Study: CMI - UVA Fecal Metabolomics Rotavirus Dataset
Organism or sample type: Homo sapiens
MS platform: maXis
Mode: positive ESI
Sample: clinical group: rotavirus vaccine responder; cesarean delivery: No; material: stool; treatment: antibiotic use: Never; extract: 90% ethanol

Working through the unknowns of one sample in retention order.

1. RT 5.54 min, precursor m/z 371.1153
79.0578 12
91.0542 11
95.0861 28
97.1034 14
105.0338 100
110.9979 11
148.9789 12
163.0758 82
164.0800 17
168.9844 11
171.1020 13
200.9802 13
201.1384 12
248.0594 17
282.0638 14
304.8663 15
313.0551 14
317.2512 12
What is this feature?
Best ion formula, uncertain: C20H19O7+. A better scan would help confirm this.

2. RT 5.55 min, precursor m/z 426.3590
85.0285 39 C4H5O2+
85.0995 1
89.0595 3
97.0977 1
133.0850 3
144.1044 1
177.1167 2
191.1859 1
239.1441 1
247.2404 2
255.1643 1
319.1961 1
337.2071 2
365.1369 3
367.2854 7 C22H39O4+
368.2839 2 C21H38NO4+
424.2764 5
426.3594 100 C25H48NO4+ precursor
Best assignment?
Composition C25H48NO4+; not identified further. A better scan would help confirm this. Estimated probability 0.95.

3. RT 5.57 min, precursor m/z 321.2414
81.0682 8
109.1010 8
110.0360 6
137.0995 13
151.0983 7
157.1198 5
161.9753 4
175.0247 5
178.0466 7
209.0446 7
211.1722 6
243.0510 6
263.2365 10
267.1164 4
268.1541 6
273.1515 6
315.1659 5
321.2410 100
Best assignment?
Best ion formula, uncertain: C20H33O3+. The call may need more than this one scan.
